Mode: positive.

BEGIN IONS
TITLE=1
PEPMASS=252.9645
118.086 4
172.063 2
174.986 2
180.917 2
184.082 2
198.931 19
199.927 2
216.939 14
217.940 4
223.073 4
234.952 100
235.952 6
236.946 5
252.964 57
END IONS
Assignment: Likely inorganic or metal-containing ion. Estimated probability 0.80. Eluted at 1.0 min.

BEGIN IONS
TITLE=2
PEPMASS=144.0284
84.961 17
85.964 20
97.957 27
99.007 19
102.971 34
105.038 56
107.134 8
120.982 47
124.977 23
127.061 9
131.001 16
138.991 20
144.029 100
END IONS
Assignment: Likely inorganic or metal-containing ion. A better scan would help confirm this. Estimated probability 0.72. Eluted at 1.0 min.

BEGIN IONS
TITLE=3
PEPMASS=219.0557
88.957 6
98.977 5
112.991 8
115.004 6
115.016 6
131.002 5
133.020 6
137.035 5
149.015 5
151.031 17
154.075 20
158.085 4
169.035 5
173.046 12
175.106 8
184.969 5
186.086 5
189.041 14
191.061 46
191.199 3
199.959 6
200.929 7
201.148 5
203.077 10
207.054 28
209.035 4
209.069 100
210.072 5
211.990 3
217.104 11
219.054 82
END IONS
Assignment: Likely metal adduct ion. Estimated probability 0.59. Eluted at 1.1 min.

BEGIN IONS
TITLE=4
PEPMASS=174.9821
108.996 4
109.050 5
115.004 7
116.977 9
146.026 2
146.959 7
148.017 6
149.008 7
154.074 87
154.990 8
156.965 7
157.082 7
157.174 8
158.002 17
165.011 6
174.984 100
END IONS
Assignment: Likely inorganic or metal-containing ion. A better scan would help confirm this. Estimated probability 0.76. Eluted at 1.1 min.

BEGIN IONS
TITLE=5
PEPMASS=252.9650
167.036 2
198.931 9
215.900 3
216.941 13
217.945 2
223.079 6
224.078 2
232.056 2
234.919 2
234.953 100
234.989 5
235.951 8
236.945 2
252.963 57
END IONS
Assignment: Likely inorganic or metal-containing ion. Estimated probability 0.80. Eluted at 1.0 min.

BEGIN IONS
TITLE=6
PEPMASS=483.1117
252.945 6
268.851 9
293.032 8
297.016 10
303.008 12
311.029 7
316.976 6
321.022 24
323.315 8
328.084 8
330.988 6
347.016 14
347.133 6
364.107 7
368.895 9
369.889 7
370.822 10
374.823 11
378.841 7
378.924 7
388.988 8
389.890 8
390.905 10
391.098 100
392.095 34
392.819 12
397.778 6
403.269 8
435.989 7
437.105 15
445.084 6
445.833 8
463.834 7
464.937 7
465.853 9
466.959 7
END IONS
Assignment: Neutral losses: CH2O2 to 437.105. Ranked ion formulas (unconfirmed): C16H23N2O15+, score 0.15. Eluted at 1.1 min.

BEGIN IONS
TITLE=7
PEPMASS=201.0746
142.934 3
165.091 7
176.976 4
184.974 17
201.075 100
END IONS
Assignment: Likely inorganic or metal-containing ion. A better scan would help confirm this. Estimated probability 0.77. Eluted at 1.1 min.

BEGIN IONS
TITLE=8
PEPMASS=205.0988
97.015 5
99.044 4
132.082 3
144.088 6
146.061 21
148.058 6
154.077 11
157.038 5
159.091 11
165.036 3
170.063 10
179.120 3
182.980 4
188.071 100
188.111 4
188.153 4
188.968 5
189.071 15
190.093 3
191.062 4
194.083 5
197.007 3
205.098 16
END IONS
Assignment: Likely formula C11H12N2O2 ([M+H]+, ion C11H13N2O2+). A better scan would help confirm this. Estimated probability 0.92. Eluted at 1.1 min.
Chance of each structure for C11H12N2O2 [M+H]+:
- 12% 2-(1H-indol-3-ylmethylamino)acetic acid, O=C(O)CNCc1c[nH]c2ccccc12
- 12% Tryptophan, NC(Cc1c[nH]c2ccccc12)C(=O)O
- 7% Isotryptophan, NC(Cc1cc2ccccc2[nH]1)C(=O)O
- 69% something else
Peak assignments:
- m/z 99.044 C5H7O2+ (C6H6N2 lost)
- m/z 146.061 C9H8NO+ (C2H5NO lost)
- m/z 157.038 C9H5N2O+ (C2H8O lost)
- m/z 159.091 C10H11N2+ (CH2O2 lost)
- m/z 188.071 C11H10NO2+ (NH3 lost)
- m/z 205.098 C11H13N2O2+ precursor

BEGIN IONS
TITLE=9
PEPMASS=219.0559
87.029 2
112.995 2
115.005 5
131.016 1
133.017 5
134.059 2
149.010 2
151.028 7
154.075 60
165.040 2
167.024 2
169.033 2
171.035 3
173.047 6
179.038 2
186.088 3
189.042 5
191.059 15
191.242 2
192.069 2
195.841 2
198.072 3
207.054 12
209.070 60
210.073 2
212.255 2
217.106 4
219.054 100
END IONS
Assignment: Probably not a sample metabolite as such: calcium adduct ion, CaC7H15O5+. A better scan would help confirm this. Estimated probability 0.87. Eluted at 1.1 min.

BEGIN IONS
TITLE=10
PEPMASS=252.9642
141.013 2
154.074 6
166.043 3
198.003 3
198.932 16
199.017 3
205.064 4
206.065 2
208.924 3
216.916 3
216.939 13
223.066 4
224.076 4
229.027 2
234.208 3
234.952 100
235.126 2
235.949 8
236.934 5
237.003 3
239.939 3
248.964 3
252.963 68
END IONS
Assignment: Likely inorganic or metal-containing ion. Estimated probability 0.80. Eluted at 1.0 min.

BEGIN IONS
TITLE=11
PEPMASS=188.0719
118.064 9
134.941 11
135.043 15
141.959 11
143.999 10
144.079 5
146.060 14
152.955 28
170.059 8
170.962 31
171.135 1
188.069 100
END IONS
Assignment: Ion formula C11H10NO2+; adduct and structure open. A better scan would help confirm this. Eluted at 1.2 min.

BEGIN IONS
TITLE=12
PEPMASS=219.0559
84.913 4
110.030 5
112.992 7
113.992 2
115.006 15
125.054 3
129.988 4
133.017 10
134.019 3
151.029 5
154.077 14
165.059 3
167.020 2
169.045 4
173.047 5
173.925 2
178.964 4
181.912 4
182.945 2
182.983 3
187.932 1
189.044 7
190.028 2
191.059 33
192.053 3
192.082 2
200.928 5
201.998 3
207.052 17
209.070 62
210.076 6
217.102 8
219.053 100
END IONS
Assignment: Likely metal adduct ion. Estimated probability 0.69. Eluted at 1.2 min.

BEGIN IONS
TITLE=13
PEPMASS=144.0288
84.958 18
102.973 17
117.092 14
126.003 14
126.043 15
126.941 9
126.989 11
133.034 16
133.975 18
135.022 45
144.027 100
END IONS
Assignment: Likely inorganic or metal-containing ion. A better scan would help confirm this. Estimated probability 0.70. Eluted at 1.0 min.

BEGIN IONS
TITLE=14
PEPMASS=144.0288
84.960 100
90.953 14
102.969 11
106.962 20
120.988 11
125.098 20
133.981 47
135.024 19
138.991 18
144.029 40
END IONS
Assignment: Likely inorganic or metal-containing ion. Estimated probability 0.80. Eluted at 1.1 min.

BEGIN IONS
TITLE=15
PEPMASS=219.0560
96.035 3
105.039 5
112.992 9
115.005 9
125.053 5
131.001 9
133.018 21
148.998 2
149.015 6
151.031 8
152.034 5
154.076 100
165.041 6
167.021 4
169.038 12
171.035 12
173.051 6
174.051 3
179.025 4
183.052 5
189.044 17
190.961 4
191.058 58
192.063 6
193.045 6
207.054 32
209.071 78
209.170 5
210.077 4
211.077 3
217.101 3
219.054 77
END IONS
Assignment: Probably not a sample metabolite as such: calcium adduct ion, CaC7H15O5+. A better scan would help confirm this. Estimated probability 0.85. Eluted at 1.1 min.

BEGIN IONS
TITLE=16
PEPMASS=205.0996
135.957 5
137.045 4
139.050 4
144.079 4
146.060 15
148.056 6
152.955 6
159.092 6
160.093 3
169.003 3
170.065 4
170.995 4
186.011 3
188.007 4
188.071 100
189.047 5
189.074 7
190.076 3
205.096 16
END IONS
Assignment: Tentatively Tryptophan, NC(Cc1c[nH]c2ccccc12)C(=O)O (C11H12N2O2, [M+H]+). A better scan would help confirm this. Estimated probability 0.56. Eluted at 1.1 min.
Chance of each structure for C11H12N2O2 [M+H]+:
- 56% Tryptophan, NC(Cc1c[nH]c2ccccc12)C(=O)O
- 44% something else
Peak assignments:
- m/z 146.060 C9H8NO+ (C2H5NO lost)
- m/z 159.092 C10H11N2+ (CH2O2 lost)
- m/z 188.071 C11H10NO2+ (NH3 lost)
- m/z 205.096 C11H13N2O2+ precursor

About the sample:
Organism or sample type: Homo sapiens
MS platform: maXis
Study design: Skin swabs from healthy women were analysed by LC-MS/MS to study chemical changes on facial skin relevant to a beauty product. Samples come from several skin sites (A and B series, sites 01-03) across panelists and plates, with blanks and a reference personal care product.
Extract: ethanol-water 1:1
Clinical group: healthy
Material: facial skin swab
Method: C18 reverse phase, ESI positive, maXis
Study: Shiseido skin samples
Keywords: skin, beauty products
